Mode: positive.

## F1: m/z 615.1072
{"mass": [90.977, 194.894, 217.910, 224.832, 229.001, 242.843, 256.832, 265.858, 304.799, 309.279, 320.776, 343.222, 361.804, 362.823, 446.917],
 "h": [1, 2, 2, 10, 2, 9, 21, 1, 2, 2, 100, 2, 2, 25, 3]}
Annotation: Reads as inorganic or metal-containing ion. Retention time: 11.3 min.

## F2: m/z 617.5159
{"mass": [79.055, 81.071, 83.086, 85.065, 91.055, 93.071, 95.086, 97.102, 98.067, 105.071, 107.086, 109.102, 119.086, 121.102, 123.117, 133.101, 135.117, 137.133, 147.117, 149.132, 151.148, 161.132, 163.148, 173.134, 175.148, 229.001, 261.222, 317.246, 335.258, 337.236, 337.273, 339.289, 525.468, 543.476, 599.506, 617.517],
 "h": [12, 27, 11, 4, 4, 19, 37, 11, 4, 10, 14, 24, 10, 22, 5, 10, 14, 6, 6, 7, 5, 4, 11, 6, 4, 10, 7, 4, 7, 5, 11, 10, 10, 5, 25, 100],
 "annotation": ["C6H7+", "C6H9+", "C6H11+", "C5H9O+", "C7H7+", "C7H9+", "C7H11+", "C7H13+", "", "C8H9+", "C8H11+", "C8H13+", "C9H11+", "C9H13+", "C9H15+", "C10H13+", "C10H15+", "C10H17+", "C11H15+", "C11H17+", "C11H19+", "C12H17+", "C12H19+", "C13H17+", "C13H19+", "", "C18H29O+", "", "", "", "", "", "C36H61O2+", "", "C39H67O4+", "precursor"]}
Annotation: Ion formula probably C39H69O5+. Retention time: 10.8 min.

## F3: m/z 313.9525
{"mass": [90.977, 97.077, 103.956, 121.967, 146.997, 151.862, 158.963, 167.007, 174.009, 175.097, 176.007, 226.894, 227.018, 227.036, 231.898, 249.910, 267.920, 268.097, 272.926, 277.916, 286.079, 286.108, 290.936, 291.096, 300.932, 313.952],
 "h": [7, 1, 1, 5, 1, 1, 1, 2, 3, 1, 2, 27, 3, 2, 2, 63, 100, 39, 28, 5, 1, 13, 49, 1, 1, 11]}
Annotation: Reads as inorganic or metal-containing ion. Retention time: 11.5 min.

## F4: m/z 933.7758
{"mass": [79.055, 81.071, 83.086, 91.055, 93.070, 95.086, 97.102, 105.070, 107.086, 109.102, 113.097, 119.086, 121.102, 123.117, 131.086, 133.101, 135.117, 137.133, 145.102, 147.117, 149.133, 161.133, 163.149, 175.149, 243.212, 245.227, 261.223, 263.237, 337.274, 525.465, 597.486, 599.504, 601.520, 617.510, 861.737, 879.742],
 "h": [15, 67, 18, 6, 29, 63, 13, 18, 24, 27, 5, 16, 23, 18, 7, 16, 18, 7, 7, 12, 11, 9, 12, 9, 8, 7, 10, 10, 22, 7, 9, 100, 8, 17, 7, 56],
 "annotation": ["C6H7+", "C6H9+", "C6H11+", "C7H7+", "C7H9+", "C7H11+", "C7H13+", "C8H9+", "C8H11+", "C8H13+", "C7H13O+", "C9H11+", "C9H13+", "C9H15+", "C10H11+", "C10H13+", "C10H15+", "C10H17+", "C11H13+", "C11H15+", "C11H17+", "C12H17+", "C12H19+", "C13H19+", "C18H27+", "C18H29+", "C18H29O+", "C18H31O+", "C21H37O3+", "", "", "C39H67O4+", "C39H69O4+", "", "C57H97O5+", ""]}
Annotation: Ion formula probably C57H105O9+. Retention time: 11.4 min.

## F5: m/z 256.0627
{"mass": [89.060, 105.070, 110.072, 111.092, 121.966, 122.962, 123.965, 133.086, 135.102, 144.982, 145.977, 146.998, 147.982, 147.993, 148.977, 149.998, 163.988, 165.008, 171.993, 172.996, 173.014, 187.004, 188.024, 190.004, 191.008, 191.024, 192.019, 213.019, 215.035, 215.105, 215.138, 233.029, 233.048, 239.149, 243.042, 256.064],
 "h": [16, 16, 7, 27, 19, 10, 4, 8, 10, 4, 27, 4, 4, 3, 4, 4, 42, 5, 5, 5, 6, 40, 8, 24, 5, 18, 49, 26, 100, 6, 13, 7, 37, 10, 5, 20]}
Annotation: Likely iron adduct ion: FeC8H16N4O2+. Retention time: 11.4 min.

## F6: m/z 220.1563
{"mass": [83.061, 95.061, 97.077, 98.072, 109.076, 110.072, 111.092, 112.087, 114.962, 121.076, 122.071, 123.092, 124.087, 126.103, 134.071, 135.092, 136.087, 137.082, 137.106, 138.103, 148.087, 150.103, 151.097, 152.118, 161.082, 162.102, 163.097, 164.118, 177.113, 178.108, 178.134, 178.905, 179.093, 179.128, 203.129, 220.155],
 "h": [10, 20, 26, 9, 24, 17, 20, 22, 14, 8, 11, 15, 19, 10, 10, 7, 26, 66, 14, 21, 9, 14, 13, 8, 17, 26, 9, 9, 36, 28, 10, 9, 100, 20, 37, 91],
 "annotation": ["C4H7N2+", "C5H7N2+", "C5H9N2+", "C4H8N3+", "C6H9N2+", "C5H8N3+", "C6H11N2+", "C5H10N3+", "", "C7H9N2+", "C6H8N3+", "C7H11N2+", "C6H10N3+", "C6H12N3+", "C7H8N3+", "C8H11N2+", "C7H10N3+", "C6H9N4+", "", "C7H12N3+", "C8H10N3+", "C8H12N3+", "C7H11N4+", "C8H14N3+", "C8H9N4+", "C9H12N3+", "", "C9H14N3+", "", "C8H12N5+", "C10H16N3+", "", "", "", "C11H15N4+", "precursor"]}
Annotation: Ion formula probably C11H18N5+. Retention time: 10.9 min.

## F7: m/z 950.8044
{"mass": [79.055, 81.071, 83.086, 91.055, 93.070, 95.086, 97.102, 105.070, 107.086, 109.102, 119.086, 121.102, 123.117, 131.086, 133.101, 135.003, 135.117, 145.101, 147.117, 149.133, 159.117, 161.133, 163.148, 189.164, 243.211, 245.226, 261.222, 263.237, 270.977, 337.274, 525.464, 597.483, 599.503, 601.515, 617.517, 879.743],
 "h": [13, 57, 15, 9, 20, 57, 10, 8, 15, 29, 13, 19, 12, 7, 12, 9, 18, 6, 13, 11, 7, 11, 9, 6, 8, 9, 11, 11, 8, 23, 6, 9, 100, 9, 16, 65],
 "annotation": ["C6H7+", "C6H9+", "C6H11+", "C7H7+", "C7H9+", "C7H11+", "C7H13+", "C8H9+", "C8H11+", "C8H13+", "C9H11+", "C9H13+", "C9H15+", "C10H11+", "C10H13+", "", "C10H15+", "C11H13+", "C11H15+", "C11H17+", "C12H15+", "C12H17+", "C12H19+", "C14H21+", "C18H27+", "C18H29+", "C18H29O+", "C18H31O+", "", "C21H37O3+", "", "", "", "", "C39H69O5+", "C57H99O6+"]}
Annotation: Ion formula probably C57H108NO9+. Retention time: 11.4 min.

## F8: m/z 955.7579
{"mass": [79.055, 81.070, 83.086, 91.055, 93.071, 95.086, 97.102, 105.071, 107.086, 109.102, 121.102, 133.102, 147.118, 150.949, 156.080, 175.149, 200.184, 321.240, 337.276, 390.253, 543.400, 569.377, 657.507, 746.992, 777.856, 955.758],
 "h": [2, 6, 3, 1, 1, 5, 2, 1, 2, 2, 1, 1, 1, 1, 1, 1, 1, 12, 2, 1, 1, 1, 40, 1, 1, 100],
 "annotation": ["C6H7+", "C6H9+", "C6H11+", "", "", "C7H11+", "C7H13+", "", "C8H11+", "C8H13+", "", "", "", "", "", "", "", "C18H34NaO3+", "C21H37O3+", "", "", "", "C39H70NaO6+", "", "", "precursor"]}
Annotation: Ion formula probably C57H104NaO9+. Retention time: 11.3 min.

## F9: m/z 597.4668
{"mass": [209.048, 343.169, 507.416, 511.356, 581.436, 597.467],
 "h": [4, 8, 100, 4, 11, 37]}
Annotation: Tentative formulas, best first: C34H65N2O4S+ 0.46. Retention time: 10.7 min.

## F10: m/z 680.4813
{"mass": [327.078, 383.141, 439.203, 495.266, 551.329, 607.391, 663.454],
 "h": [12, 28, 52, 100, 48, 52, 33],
 "annotation": ["C18H16O4P+", "C22H24O4P+", "C26H32O4P+", "C30H40O4P+", "C34H48O4P+", "C38H56O4P+", "C42H64O4P+"]}
Annotation: [M+NH4]+ of C42H63O4P, probably Tris(2,4-di-tert-butylphenyl)phosphate, CC(C)(C)c1ccc(OP(=O)(Oc2ccc(C(C)(C)C)cc2C(C)(C)C)Oc2ccc(C(C)(C)C)cc2C(C)(C)C)c(C(C)(C)C)c1. Class: Organic phosphoric acids and derivatives. Retention time: 10.8 min.
Possible structures for C42H63O4P [M+NH4]+ (probability): Tris(2,4-di-tert-butylphenyl)phosphate, CC(C)(C)c1ccc(OP(=O)(Oc2ccc(C(C)(C)C)cc2C(C)(C)C)Oc2ccc(C(C)(C)C)cc2C(C)(C)C)c(C(C)(C)C)c1, p=84% | something else, p=16%

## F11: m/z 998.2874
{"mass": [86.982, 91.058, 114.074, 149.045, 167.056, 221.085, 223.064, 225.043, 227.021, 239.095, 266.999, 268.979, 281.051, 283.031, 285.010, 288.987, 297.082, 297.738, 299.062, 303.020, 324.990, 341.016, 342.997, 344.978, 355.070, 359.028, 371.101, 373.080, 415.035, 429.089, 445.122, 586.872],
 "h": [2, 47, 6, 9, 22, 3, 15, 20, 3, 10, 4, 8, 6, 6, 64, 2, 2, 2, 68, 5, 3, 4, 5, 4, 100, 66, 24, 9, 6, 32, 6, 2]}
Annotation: Reads as siloxane background ion. Retention time: 11.4 min.

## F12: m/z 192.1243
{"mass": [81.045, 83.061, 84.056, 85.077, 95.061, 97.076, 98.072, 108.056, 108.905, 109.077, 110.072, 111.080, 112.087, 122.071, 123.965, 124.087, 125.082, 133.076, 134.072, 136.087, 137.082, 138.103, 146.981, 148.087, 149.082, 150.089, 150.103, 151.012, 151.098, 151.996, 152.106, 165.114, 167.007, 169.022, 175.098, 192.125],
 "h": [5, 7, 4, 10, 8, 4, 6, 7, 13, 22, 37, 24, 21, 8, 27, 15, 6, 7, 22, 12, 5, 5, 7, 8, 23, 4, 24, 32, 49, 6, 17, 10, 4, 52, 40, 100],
 "annotation": ["C4H5N2+", "C4H7N2+", "C3H6N3+", "C4H9N2+", "C5H7N2+", "C5H9N2+", "C4H8N3+", "C5H6N3+", "", "C6H9N2+", "C5H8N3+", "", "C5H10N3+", "C6H8N3+", "", "C6H10N3+", "C5H9N4+", "C8H9N2+", "C7H8N3+", "C7H10N3+", "C6H9N4+", "C7H12N3+", "", "C8H10N3+", "C7H9N4+", "", "C8H12N3+", "", "C7H11N4+", "", "C7H12N4+•", "C8H13N4+", "", "", "C9H11N4+", "precursor"]}
Annotation: Composition C9H14N5+; not identified further. Retention time: 11.7 min.

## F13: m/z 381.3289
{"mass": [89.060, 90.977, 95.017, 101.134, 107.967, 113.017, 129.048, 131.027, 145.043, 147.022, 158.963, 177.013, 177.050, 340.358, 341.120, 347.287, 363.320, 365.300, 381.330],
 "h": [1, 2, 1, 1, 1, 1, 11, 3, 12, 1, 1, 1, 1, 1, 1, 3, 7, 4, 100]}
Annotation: Mass differences fit H2O to 363.320. Retention time: 11.2 min.

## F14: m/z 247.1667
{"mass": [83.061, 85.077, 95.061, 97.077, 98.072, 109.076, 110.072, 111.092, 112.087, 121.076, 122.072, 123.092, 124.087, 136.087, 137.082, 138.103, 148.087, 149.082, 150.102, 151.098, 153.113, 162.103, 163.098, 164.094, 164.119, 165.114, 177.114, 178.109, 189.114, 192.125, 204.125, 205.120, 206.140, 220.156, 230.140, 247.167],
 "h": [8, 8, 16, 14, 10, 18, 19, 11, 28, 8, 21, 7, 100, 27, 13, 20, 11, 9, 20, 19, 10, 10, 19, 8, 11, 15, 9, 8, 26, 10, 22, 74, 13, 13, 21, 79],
 "annotation": ["C4H7N2+", "C4H9N2+", "C5H7N2+", "C5H9N2+", "C4H8N3+", "C6H9N2+", "C5H8N3+", "C6H11N2+", "C5H10N3+", "C7H9N2+", "C6H8N3+", "C7H11N2+", "C6H10N3+", "C7H10N3+", "C6H9N4+", "C7H12N3+", "C8H10N3+", "C7H9N4+", "C8H12N3+", "C7H11N4+", "C7H13N4+", "C9H12N3+", "C8H11N4+", "C7H10N5+", "C9H14N3+", "C8H13N4+", "", "C8H12N5+", "C10H13N4+", "C9H14N5+", "C10H14N5+", "C9H13N6+", "C10H16N5+", "C11H18N5+", "C12H16N5+", "precursor"]}
Annotation: Ion formula probably C12H19N6+. Retention time: 10.9 min.

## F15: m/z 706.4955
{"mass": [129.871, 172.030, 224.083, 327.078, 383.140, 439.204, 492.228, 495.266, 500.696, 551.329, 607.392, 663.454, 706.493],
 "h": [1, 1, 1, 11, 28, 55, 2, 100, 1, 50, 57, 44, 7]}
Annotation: Tentative formulas, best first: C44H69NO4P+ 0.11. Retention time: 10.8 min.

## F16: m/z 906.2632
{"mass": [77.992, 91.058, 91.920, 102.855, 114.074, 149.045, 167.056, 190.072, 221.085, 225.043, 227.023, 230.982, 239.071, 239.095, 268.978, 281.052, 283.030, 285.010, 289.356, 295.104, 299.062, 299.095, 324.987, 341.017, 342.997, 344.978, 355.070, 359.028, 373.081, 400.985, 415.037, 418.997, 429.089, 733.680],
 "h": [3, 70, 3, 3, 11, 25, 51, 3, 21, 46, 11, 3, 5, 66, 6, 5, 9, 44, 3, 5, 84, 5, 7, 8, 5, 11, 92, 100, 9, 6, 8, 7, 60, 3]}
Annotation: Reads as siloxane background ion. Retention time: 10.7 min.

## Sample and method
Instrument: Q Exactive
Study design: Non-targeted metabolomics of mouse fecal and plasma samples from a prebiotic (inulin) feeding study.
Run type: blank
Study: Plasma and Fecal Samples
